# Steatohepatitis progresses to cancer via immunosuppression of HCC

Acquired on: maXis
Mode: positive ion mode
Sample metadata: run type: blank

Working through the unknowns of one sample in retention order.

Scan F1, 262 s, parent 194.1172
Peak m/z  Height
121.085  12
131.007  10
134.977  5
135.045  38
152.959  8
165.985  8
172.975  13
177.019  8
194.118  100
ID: Tentative composition C11H16NO2+.

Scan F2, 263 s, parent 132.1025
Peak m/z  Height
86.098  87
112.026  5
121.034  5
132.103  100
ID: Ion formula C6H14NO2+; adduct and structure open. A better scan would help confirm this.

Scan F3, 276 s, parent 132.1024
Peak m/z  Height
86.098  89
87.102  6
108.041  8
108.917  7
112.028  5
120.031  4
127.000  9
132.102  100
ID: Ion formula C6H14NO2+; adduct and structure open. A better scan would help confirm this.

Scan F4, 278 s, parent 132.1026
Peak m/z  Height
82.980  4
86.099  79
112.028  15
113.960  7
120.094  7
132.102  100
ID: Ion formula C6H14NO2+; adduct and structure open. A better scan would help confirm this.

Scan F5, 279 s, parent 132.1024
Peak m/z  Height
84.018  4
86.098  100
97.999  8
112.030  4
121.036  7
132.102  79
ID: Ion formula C6H14NO2+; adduct and structure open. A better scan would help confirm this.

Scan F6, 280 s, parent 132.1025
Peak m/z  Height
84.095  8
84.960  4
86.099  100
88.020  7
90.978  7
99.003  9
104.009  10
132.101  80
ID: Tentative composition C6H14NO2+.

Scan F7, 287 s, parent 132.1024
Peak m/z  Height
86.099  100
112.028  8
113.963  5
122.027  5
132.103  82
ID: Ion formula C6H14NO2+; adduct and structure open. A better scan would help confirm this.

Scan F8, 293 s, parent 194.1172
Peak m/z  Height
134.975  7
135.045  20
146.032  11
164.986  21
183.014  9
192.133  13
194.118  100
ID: Tentative composition C11H16NO2+. A better scan would help confirm this.

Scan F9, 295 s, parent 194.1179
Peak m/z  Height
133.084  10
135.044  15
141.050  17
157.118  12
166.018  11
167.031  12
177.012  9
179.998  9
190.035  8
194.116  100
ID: Tentative composition C11H16NO2+. A better scan would help confirm this.

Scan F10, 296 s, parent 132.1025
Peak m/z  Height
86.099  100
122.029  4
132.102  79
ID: Tentative composition C6H14NO2+.

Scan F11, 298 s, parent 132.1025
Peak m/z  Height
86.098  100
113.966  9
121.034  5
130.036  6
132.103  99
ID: Ion formula C6H14NO2+; adduct and structure open. A better scan would help confirm this.

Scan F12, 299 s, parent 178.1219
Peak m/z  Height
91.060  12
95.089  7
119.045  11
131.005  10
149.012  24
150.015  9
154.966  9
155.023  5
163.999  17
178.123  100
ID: Ion formula C11H16NO+; adduct and structure open. A better scan would help confirm this.

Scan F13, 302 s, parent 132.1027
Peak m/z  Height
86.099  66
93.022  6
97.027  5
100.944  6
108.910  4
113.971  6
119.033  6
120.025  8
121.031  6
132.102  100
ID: Tentative composition C6H14NO2+.

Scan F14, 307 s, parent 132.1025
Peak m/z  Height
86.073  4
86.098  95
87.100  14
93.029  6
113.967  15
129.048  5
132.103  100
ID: Ion formula C6H14NO2+; adduct and structure open. A better scan would help confirm this.

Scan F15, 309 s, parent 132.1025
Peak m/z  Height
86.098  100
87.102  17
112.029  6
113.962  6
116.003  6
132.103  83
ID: Ion formula C6H14NO2+; adduct and structure open. A better scan would help confirm this.

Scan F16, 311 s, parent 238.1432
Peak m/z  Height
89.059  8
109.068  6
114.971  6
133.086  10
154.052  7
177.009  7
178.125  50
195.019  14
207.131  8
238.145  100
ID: Tentative composition C13H20NO3+. This spectrum alone may not be enough to confirm it.

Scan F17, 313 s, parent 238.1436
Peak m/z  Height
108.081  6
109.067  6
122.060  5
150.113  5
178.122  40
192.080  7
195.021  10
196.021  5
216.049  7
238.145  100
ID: Mass differences fit C2H4O2 to 178.122. Formula candidates: C13H20NO3+ 0.23.

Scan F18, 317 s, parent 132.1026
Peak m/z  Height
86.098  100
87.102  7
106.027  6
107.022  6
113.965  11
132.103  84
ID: Ion formula C6H14NO2+; adduct and structure open. A better scan would help confirm this.

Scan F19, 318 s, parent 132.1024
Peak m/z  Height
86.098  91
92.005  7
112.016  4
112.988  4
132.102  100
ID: Tentative composition C6H14NO2+.

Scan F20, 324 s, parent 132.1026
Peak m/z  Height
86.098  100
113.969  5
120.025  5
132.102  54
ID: Tentative composition C6H14NO2+.

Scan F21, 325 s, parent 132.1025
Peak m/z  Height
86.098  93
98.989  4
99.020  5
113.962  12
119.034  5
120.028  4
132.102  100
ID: Ion formula C6H14NO2+; adduct and structure open. A better scan would help confirm this.

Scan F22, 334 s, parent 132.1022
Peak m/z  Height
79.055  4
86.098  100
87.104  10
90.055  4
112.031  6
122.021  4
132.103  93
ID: Ion formula C6H14NO2+; adduct and structure open. A better scan would help confirm this.

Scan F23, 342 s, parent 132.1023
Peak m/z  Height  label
86.098  94  C5H12N+
87.101  13
112.032  18
113.964  9
132.101  100  C6H14NO2+ precursor
ID: [M+H]+ of C6H13NO2; a weak lead is Leucine, CC(C)CC(N)C(=O)O or something close to it. Class: Carboxylic acids and derivatives. Estimated probability 0.61.
Candidates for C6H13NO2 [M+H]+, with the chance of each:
  0.61 Leucine, CC(C)CC(N)C(=O)O
  0.07 Isoleucine, CCC(C)C(N)C(=O)O
  0.32 other

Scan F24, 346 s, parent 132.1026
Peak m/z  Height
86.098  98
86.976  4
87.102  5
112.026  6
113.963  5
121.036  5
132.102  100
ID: Ion formula C6H14NO2+; adduct and structure open. A better scan would help confirm this.

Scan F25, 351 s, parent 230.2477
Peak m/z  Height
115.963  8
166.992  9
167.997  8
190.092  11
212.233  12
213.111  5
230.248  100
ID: Tentative composition C14H32NO+.

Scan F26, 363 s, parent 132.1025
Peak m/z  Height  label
86.098  100  C5H12N+
93.023  5
108.991  4
112.030  14
118.882  6
121.036  5
132.102  90  C6H14NO2+ precursor
ID: [M+H]+ of C6H13NO2; a weak lead is Leucine, CC(C)CC(N)C(=O)O or something close to it. A better scan would help confirm this. Estimated probability 0.60.
Candidates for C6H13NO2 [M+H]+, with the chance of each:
  0.60 Leucine, CC(C)CC(N)C(=O)O
  0.05 Isoleucine, CCC(C)C(N)C(=O)O
  0.35 other

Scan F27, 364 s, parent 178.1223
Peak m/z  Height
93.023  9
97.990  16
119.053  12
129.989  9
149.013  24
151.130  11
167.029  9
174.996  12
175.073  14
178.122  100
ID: Ion formula C11H16NO+; adduct and structure open. A better scan would help confirm this.

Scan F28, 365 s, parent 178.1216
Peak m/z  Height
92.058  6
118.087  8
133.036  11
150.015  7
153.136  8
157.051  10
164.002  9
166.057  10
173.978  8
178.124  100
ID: Tentative composition C11H16NO+. A better scan would help confirm this.

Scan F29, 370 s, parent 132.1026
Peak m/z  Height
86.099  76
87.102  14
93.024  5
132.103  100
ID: Tentative composition C6H14NO2+.

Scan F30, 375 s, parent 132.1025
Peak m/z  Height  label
86.098  84  C5H12N+
87.099  12
102.029  5
112.029  5
118.009  4
129.063  4
132.102  100  C6H14NO2+ precursor
ID: [M+H]+ of C6H13NO2; a weak lead is Leucine, CC(C)CC(N)C(=O)O or something close to it. Class: Carboxylic acids and derivatives. Estimated probability 0.61.
Candidates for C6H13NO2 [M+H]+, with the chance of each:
  0.61 Leucine, CC(C)CC(N)C(=O)O
  0.07 Isoleucine, CCC(C)C(N)C(=O)O
  0.32 other
